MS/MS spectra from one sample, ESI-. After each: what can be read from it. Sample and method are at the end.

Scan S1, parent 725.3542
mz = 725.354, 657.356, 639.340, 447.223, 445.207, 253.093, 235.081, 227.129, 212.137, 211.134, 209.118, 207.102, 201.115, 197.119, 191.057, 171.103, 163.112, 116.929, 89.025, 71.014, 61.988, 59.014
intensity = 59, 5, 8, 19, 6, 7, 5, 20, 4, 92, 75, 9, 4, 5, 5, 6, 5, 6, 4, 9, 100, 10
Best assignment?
Best ion formula, uncertain: C34H58ClO14-. Energy setting: 27.5.
Annotated peaks: 59.014 C2H3O2-; 71.014 C3H3O2-; 89.025 C3H5O3-; 163.112 C11H15O-; 171.103 C9H15O3-; 191.057 C7H11O6-; 197.119 C11H17O3-; 207.102 C12H15O3-; 209.118 C12H17O3-; 211.134 C12H19O3-; 227.129 C12H19O4-; 253.093 C9H17O8-; 445.207 C21H33O10-; 447.223 C21H35O10-; 639.340 C33H51O12- loss of CH7ClO2; 725.354 C34H58ClO14- (precursor)

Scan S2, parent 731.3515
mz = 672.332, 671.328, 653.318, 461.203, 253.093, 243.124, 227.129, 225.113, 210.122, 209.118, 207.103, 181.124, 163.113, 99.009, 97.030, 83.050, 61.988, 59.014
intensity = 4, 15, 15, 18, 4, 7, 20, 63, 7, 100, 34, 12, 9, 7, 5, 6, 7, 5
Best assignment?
Small ions: 163.113 C11H15O-, 99.009 C4H3O3-, 83.050 C5H7O-. Energy setting: 27.5.

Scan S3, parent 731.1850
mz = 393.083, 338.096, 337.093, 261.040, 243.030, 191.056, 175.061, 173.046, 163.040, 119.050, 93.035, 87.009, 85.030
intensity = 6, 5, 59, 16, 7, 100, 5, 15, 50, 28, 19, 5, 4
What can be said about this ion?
Small ions: 93.035 C6H5O-. Candidate ion formulas, none certain: C34H35O18- 0.33. Energy setting: 27.5.

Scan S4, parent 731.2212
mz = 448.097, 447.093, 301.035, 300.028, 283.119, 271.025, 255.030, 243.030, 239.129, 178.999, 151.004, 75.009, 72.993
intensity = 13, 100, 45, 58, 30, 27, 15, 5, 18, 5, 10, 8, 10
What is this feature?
Small ions: 75.009 C2H3O3-, 72.993 C2HO3-. Energy setting: 27.5.

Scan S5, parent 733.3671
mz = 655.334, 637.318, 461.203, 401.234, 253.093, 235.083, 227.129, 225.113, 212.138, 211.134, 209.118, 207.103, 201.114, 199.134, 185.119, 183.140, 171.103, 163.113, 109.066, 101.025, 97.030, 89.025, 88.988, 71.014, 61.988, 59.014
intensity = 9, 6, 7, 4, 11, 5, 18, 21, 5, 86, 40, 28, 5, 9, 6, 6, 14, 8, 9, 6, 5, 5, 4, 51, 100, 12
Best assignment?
Small ions: 171.103 C9H15O3-, 163.113 C11H15O-, 109.066 C7H9O-, 101.025 C4H5O3-, 71.014 C3H3O2-, 59.014 C2H3O2-. Energy setting: 27.5.

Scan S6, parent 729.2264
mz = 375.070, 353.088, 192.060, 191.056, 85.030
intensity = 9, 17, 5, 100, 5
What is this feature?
Best ion formula, uncertain: C32H41O19-. Energy setting: 27.5.
Annotated peaks: 85.030 C4H5O2-; 191.056 C7H11O6-; 353.088 C16H17O9-

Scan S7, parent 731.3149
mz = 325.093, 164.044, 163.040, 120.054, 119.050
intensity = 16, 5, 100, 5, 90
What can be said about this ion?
Best ion formula, uncertain: C34H51O17-. Energy setting: 27.5.
Annotated peaks: 119.050 C8H7O-; 163.040 C9H7O3-; 325.093 C15H17O8-

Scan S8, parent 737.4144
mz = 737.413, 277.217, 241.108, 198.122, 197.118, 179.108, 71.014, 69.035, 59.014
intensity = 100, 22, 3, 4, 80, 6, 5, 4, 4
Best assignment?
Likely formula C39H62O13 ([M-H]-, ion C39H61O13-). Energy setting: 27.5.
Annotated peaks: 59.014 C2H3O2-; 69.035 C4H5O-; 71.014 C3H3O2-; 179.108 C11H15O2-; 197.118 C11H17O3-; 241.108 C12H17O5-; 277.217 C18H29O2-; 737.413 C39H61O13- (precursor)

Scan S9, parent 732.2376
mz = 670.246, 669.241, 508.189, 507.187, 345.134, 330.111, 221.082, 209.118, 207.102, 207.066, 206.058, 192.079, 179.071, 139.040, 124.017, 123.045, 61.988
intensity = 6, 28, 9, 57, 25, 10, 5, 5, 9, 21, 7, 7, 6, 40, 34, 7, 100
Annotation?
Small ions: 139.040 C7H7O3-, 123.045 C7H7O2-. Candidate ion formulas, none certain: C31H42NO19- 0.42. Energy setting: 27.5.

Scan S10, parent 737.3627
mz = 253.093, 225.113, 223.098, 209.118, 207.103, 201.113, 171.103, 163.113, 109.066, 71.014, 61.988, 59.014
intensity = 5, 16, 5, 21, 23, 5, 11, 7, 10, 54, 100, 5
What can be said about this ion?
Small ions: 171.103 C9H15O3-, 163.113 C11H15O-, 109.066 C7H9O-, 71.014 C3H3O2-. Energy setting: 27.5.

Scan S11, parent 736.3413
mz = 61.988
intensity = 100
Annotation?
Candidate ion formulas, none certain: C33H54NO17- 0.52. Energy setting: 27.5.

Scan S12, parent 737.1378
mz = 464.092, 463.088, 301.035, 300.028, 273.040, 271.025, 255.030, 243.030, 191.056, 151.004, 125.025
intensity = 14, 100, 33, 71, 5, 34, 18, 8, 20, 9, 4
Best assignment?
Candidate ion formulas, none certain: C35H29O18- 0.29. Energy setting: 27.5.

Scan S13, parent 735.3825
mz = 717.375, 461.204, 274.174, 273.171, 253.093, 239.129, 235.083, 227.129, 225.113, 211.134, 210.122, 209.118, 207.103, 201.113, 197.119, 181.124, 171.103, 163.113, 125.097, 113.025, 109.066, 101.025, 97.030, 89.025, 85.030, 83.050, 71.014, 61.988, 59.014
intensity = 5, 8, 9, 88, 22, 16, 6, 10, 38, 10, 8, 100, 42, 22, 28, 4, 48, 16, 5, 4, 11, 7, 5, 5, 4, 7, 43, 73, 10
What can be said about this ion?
Small ions: 171.103 C9H15O3-, 163.113 C11H15O-, 125.097 C8H13O-, 109.066 C7H9O-, 101.025 C4H5O3-, 97.030 C5H5O2-, 83.050 C5H7O-, 71.014 C3H3O2-, 59.014 C2H3O2-. Candidate ion formulas, none certain: C36H55N4O12- 0.14. Energy setting: 27.5.

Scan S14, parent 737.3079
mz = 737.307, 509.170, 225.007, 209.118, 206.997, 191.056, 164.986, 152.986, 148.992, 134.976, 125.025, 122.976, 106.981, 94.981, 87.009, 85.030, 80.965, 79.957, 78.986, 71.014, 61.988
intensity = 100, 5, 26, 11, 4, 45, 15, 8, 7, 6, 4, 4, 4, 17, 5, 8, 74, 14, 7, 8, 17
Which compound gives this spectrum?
Best ion formula, uncertain: C33H53O16S-. Energy setting: 27.5.
Annotated peaks: 71.014 C3H3O2-; 78.986 CH3O2S-; 80.965 HO3S-; 85.030 C4H5O2-; 87.009 C3H3O3-; 94.981 CH3O3S-; 106.981 C2H3O3S-; 122.976 C2H3O4S-; 125.025 C6H5O3-; 134.976 C3H3O4S-; 148.992 C4H5O4S-; 152.986 C3H5O5S-; 164.986 C4H5O5S-; 191.056 C7H11O6-; 206.997 C6H7O6S-; 209.118 C12H17O3-; 225.007 C6H9O7S-; 509.170 C21H33O12S-; 737.307 C33H53O16S- (precursor)

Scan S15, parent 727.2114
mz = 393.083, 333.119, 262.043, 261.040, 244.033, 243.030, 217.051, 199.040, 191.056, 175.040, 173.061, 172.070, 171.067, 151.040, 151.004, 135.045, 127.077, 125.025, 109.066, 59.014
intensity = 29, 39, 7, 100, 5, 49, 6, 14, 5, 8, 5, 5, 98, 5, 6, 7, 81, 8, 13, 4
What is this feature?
Small ions: 171.067 C8H11O4-, 127.077 C7H11O2-, 125.025 C6H5O3-, 109.066 C7H9O-. Candidate ion formulas, none certain: C32H39O19- 0.50. Energy setting: 27.5.

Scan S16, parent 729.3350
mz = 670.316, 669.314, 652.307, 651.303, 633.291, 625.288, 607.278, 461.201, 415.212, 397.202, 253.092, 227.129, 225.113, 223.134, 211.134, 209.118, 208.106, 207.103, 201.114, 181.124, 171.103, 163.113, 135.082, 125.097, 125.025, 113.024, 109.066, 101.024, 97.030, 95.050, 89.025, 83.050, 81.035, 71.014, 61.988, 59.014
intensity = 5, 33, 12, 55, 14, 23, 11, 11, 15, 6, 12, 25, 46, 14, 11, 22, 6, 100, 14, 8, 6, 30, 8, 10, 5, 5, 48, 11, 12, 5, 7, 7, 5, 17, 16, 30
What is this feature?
Best ion formula, uncertain: C35H53O16-. Energy setting: 27.5.
Annotated peaks: 59.014 C2H3O2-; 71.014 C3H3O2-; 81.035 C5H5O-; 83.050 C5H7O-; 89.025 C3H5O3-; 95.050 C6H7O-; 97.030 C5H5O2-; 101.024 C4H5O3-; 109.066 C7H9O-; 113.024 C5H5O3-; 125.025 C6H5O3-; 125.097 C8H13O-; 135.082 C9H11O-; 163.113 C11H15O-; 171.103 C9H15O3-; 181.124 C11H17O2-; 201.114 C10H17O4-; 207.103 C12H15O3-; 209.118 C12H17O3-; 211.134 C12H19O3-; 223.134 C13H19O3-; 225.113 C12H17O4-; 227.129 C12H19O4-; 253.092 C9H17O8-; 397.202 C24H29O5-; 415.212 C24H31O6-; 607.278 C31H43O12- loss of C4H10O4; 625.288 C31H45O13- loss of C4H8O3; 633.291 C33H45O12- loss of C2H8O4; 651.303 C33H47O13- loss of C2H6O3; 669.314 C33H49O14- loss of C2H4O2

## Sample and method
Source given for the study: Hypericum longistylum
Mass spectrometer: Q Exactive
Dataset: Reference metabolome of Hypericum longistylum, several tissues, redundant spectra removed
